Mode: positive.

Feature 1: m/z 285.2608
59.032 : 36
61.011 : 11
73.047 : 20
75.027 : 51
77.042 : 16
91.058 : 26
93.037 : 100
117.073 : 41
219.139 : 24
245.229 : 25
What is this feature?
No confident formula. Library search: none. Observed at 4 s. Energy setting: 40.

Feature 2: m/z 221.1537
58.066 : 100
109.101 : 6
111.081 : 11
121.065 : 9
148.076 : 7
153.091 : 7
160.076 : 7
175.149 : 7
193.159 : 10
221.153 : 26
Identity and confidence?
Tentative composition C14H21O2+. The spectrum may be mixed. Observed at 4 s. Energy setting: 40.

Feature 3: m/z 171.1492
55.055 : 21 C4H7+
57.071 : 72 C4H9+
72.045 : 83 C3H6NO+
73.029 : 38
83.086 : 26 C6H11+
89.071 : 88 C3H9N2O+
101.060 : 22
111.044 : 58
139.039 : 100
171.150 : 96 precursor
Best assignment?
Tentative composition C9H19N2O+. The spectrum may be mixed. Observed at 4 s. Energy setting: 40.

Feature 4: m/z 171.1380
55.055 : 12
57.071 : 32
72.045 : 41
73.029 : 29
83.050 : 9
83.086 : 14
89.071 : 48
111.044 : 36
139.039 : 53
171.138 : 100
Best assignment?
C10H19O2+; most likely C10H18O2 as [M+H]+. No structure assigned. The spectrum may be mixed. Observed at 4 s. Energy setting: 40.

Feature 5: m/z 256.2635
57.071 : 14 C4H9+
71.086 : 6 C5H11+
74.060 : 4 C3H8NO+
88.076 : 6 C4H10NO+
98.043 : 3
102.092 : 6 C5H12NO+
102.850 : 3
125.877 : 2
237.739 : 2
256.264 : 100 precursor
Annotation?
[M+H]+ of C16H33NO; probably Palmitamide, CCCCCCCCCCCCCCCC(N)=O or a near isomer. Likely class: Fatty Acyls. Observed at 4 s. Energy setting: 40.
Possible structures for C16H33NO [M+H]+ (probability): Palmitamide, CCCCCCCCCCCCCCCC(N)=O: 86%; something else: 14%

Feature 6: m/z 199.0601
74.097 : 79
83.086 : 8 C6H11+
95.049 : 19 C6H7O+
100.076 : 24
123.044 : 15 C7H7O2+
125.023 : 8 C6H5O3+
139.039 : 7 C7H7O3+
140.047 : 100 C7H8O3+•
155.070 : 26 C8H11O3+
181.050 : 7 C9H9O4+
What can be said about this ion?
Likely Syringic acid, COc1cc(C(=O)O)cc(OC)c1O (C9H10O5, [M+H]+). Likely class: Benzene and substituted derivatives. The spectrum may be mixed. Observed at 4 s. Energy setting: 40.
Possible structures for C9H10O5 [M+H]+ (probability): Syringic acid, COc1cc(C(=O)O)cc(OC)c1O: 76%; 3-Hydroxy-4,5-dimethoxybenzoic acid, COc1cc(C(=O)O)cc(O)c1OC: 5%; something else: 19%

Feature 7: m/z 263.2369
67.055 : 41 C5H7+
81.070 : 43 C6H9+
86.061 : 19
95.086 : 47 C7H11+
100.076 : 70
109.101 : 35 C8H13+
160.077 : 15
219.238 : 61
245.226 : 16 C18H29+
263.237 : 100 precursor
Best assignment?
Composition C18H31O+; not identified further. Observed at 4 s. Energy setting: 40.

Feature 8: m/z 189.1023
68.050 : 4 C4H6N+
69.034 : 3 C4H5O+
105.070 : 2 C8H9+
119.086 : 3 C9H11+
128.049 : 6 C9H6N+
129.054 : 4
133.101 : 3 C10H13+
146.060 : 4 C9H8NO+
162.092 : 3 C10H12NO+
189.103 : 100 precursor
What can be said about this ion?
Tentative composition C11H13N2O+. May be an in-source fragment. The spectrum may be mixed. Observed at 4 s. Energy setting: 40.

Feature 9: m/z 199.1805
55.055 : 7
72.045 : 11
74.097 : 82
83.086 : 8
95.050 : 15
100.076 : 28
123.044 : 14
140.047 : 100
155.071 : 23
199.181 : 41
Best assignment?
C11H23N2O+; most likely C11H22N2O as [M+H]+. No structure assigned. The spectrum may be mixed. Observed at 4 s. Energy setting: 40.

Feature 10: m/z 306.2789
55.055 : 5 C4H7+
67.055 : 5 C5H7+
69.070 : 4 C5H9+
81.070 : 7 C6H9+
95.086 : 4 C7H11+
98.060 : 8 C5H8NO+
101.060 : 4
167.873 : 4
300.957 : 8
306.279 : 100 precursor
Which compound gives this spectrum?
Composition C20H36NO+; not identified further. Observed at 4 s. Energy setting: 40.
Possible structures for C20H35NO [M+H]+ (probability): 2-[(8Z,11Z)-heptadeca-8,11-dienyl]-4,5-dihydro-1,3-oxazole, CCCCCC=CCC=CCCCCCCCC1=NCCO1: 18%; something else: 82%

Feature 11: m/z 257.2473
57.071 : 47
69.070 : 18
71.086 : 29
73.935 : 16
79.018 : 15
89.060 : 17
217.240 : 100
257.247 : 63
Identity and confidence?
Composition C16H33O2+; not identified further. Observed at 5 s. Energy setting: 40.

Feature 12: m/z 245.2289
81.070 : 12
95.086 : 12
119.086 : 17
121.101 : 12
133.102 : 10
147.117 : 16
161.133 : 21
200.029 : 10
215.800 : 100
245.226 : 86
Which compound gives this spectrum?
No confident formula. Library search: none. Observed at 5 s. Energy setting: 40.

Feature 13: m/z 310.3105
57.071 : 19 C4H9+
69.070 : 33 C5H9+
81.070 : 17 C6H9+
83.086 : 19 C6H11+
95.086 : 21 C7H11+
107.085 : 17 C8H11+
121.065 : 25
293.283 : 18
300.966 : 56
310.311 : 100 precursor
What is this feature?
Composition C20H40NO+; not identified further. Observed at 5 s. Energy setting: 40.

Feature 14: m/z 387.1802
105.070 : 100 C8H9+
106.073 : 6
121.074 : 4
300.962 : 8
Identity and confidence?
Tentative composition C22H27O6+. A better scan would help confirm this. Observed at 5 s. Energy setting: 40.
Possible structures for C22H26O6 [M+H]+ (probability): Cc1ccc(C2OC3COC(c4ccc(C)cc4)OC3C(C(O)CO)O2)cc1: 29%; something else: 71%

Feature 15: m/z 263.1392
67.055 : 26 C5H7+
81.070 : 35 C6H9+
95.086 : 35 C7H11+
100.076 : 51 C5H10NO+
109.101 : 19 C8H13+
123.117 : 11 C9H15+
217.126 : 17
217.151 : 46
245.226 : 14
263.138 : 100 precursor
Which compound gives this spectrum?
C14H19N2O3+; most likely C14H18N2O3 as [M+H]+. No structure assigned. A better scan would help confirm this. The spectrum may be mixed. Observed at 5 s. Energy setting: 40.

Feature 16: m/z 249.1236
58.066 : 8 C3H8N+
74.015 : 6
160.076 : 15 C10H10NO+
207.114 : 8 C11H15N2O2+
249.124 : 100 precursor
What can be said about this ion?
Tentative composition C13H17N2O3+. The spectrum may be mixed. Observed at 5 s. Energy setting: 40.
Possible structures for C13H16N2O3 [M+H]+ (probability): Indorenate, COC(=O)C(CN)c1c[nH]c2ccc(OC)cc12: 20%; O=COCN1CC2CC(C1)c1cccc(=O)n1C2: 3%; something else: 77%

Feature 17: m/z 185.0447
69.034 : 24 C4H5O+
125.023 : 26 C6H5O3+
125.059 : 59
139.038 : 19
139.086 : 20
142.026 : 25 C6H6O4+•
153.055 : 100
154.062 : 28
157.049 : 56 C7H9O4+
185.045 : 99 precursor
Best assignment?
C8H9O5+; most likely C8H8O5 as [M+H]+. No structure assigned. The spectrum may be mixed. Observed at 5 s. Energy setting: 40.
Possible structures for C8H8O5 [M+H]+ (probability): 2-hydroxy-3,5-dimethoxycyclohexa-2,5-diene-1,4-dione, COC1=CC(=O)C(O)=C(OC)C1=O: 36%; COC1=C(C)C(=O)C(O)=C(O)C1=O: 6%; Spinulosin, COC1=C(O)C(=O)C(C)=C(O)C1=O: 4%; something else: 54%

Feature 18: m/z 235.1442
72.081 : 15 C4H10N+
86.097 : 39 C5H12N+
122.060 : 8 C7H8NO+
146.060 : 45 C9H8NO+
148.075 : 9
150.055 : 8 C8H8NO2+
160.076 : 100 C10H10NO+
176.071 : 18 C10H10NO2+
189.102 : 21 C11H13N2O+
235.143 : 41 precursor
Identity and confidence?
[M+H]+ of C13H18N2O2; best candidate, uncertain: CC(O)CNCCc1c[nH]c2ccc(O)cc12. Likely class: Indoles and derivatives. The spectrum may be mixed. Observed at 5 s. Energy setting: 40.
Possible structures for C13H18N2O2 [M+H]+ (probability): CC(O)CNCCc1c[nH]c2ccc(O)cc12: 53%; CC(CO)NCCc1c[nH]c2ccc(O)cc12: 4%; something else: 43%

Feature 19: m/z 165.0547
69.034 : 34 C4H5O+
91.055 : 37 C7H7+
109.065 : 76 C7H9O+
109.102 : 48
119.086 : 55
123.044 : 29 C7H7O2+
137.060 : 100 C8H9O2+
137.096 : 50
147.080 : 29
165.055 : 81 precursor
Best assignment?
Tentative composition C9H9O3+. The spectrum may be mixed. Observed at 5 s. Energy setting: 40.

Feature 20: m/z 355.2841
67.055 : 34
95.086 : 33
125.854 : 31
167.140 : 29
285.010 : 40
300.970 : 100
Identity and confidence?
Composition C21H39O4+; not identified further. A better scan would help confirm this. Some main peaks are unassigned, so the spectrum may be mixed. Observed at 5 s. Energy setting: 40.

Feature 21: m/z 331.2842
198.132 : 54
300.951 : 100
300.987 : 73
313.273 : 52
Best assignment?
Composition C19H39O4+; not identified further. Another ion of the same compound would help confirm this. Some main peaks are unassigned, so the spectrum may be mixed. Observed at 6 s. Energy setting: 40.

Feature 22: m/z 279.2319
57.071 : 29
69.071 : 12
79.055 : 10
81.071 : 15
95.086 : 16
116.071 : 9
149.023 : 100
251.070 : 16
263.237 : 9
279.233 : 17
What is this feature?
Composition C18H31O2+; not identified further. The spectrum may be mixed. Observed at 6 s. Energy setting: 40.

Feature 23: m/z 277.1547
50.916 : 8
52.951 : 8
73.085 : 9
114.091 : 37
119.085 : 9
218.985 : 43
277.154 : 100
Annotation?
Tentative composition C15H21N2O3+. A better scan would help confirm this. The spectrum may be mixed. Observed at 6 s. Energy setting: 40.

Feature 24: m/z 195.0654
81.034 : 94 C5H5O+
107.049 : 94 C7H7O+
111.945 : 48
135.044 : 48 C8H7O2+
138.067 : 70
165.071 : 54
167.071 : 63 C9H11O3+
167.086 : 100
177.055 : 57 C10H9O3+
195.064 : 69 precursor
Which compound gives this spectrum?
Tentative composition C10H11O4+. The spectrum may be mixed. Observed at 6 s. Energy setting: 40.

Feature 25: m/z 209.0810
55.018 : 45 C3H3O+
79.055 : 42 C6H7+
91.055 : 92 C7H7+
121.065 : 45 C8H9O+
133.101 : 100
149.096 : 62
150.128 : 89
177.055 : 57 C10H9O3+
181.100 : 46
209.078 : 55
What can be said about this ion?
C11H13O4+; most likely C11H12O4 as [M+H]+. No structure assigned. The spectrum may be mixed. Observed at 6 s. Energy setting: 40.

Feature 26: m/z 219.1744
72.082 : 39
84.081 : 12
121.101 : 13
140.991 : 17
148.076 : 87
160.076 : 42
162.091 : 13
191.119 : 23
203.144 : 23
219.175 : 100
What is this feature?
Fragments with one fitting formula: 121.101 C9H13+. No confident formula. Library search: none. The spectrum may be mixed. Observed at 6 s. Energy setting: 40.

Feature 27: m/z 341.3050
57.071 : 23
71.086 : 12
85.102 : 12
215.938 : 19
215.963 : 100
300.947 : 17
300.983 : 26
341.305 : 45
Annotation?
Tentative composition C21H41O3+. Some main peaks are unassigned, so the spectrum may be mixed. Observed at 6 s. Energy setting: 40.

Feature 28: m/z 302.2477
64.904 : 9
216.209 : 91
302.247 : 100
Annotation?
Tentative composition C20H32NO+. A better scan would help confirm this. Observed at 6 s. Energy setting: 40.

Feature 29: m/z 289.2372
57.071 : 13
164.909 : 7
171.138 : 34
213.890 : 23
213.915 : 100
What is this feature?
Composition C16H33O4+; not identified further. A better scan would help confirm this. Some main peaks are unassigned, so the spectrum may be mixed. The spectrum may be mixed. Observed at 6 s. Energy setting: 40.

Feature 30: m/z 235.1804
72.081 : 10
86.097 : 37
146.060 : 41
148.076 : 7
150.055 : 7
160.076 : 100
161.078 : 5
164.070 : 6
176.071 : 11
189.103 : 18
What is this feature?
Tentative composition C14H23N2O+. The spectrum may be mixed. Observed at 6 s. Energy setting: 40.

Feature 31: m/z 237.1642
55.055 : 16 C4H7+
57.071 : 12 C4H9+
58.066 : 13
69.071 : 13 C5H9+
83.086 : 13 C6H11+
91.055 : 33 C7H7+
107.086 : 17 C8H11+
116.063 : 17 C9H8+•
131.085 : 100 C10H11+
237.166 : 51 precursor
Which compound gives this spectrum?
Tentative composition C18H21+. A better scan would help confirm this. The spectrum may be mixed. Observed at 6 s. Energy setting: 40.

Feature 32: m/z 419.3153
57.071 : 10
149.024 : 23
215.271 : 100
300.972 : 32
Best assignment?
Composition C26H43O4+; not identified further. A better scan would help confirm this. Some main peaks are unassigned, so the spectrum may be mixed. Observed at 7 s. Energy setting: 40.

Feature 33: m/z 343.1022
52.960 : 8
65.938 : 9
153.055 : 10 C8H9O3+
181.050 : 100 C9H9O4+
201.202 : 11
300.967 : 37
Identity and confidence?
C15H19O9+; most likely C15H18O9 as [M+H]+. No structure assigned. A better scan would help confirm this. Observed at 7 s. Energy setting: 40.

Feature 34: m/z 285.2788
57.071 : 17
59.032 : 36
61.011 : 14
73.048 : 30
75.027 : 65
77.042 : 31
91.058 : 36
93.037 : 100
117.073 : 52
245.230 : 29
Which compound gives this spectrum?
Fragments with one fitting formula: 57.071 C4H9+. No confident formula. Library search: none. The spectrum may be mixed. Observed at 7 s. Energy setting: 40.

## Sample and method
Organism: Triticum aestivum
Instrument: Thermo Q Exactive HF-X Orbitrap
This injection: material: grain; method: positive polarity, C18; strain: Zhoumai 22; extract: 80% methanol; sample source: wheat grains; cultivar: ZM22
Data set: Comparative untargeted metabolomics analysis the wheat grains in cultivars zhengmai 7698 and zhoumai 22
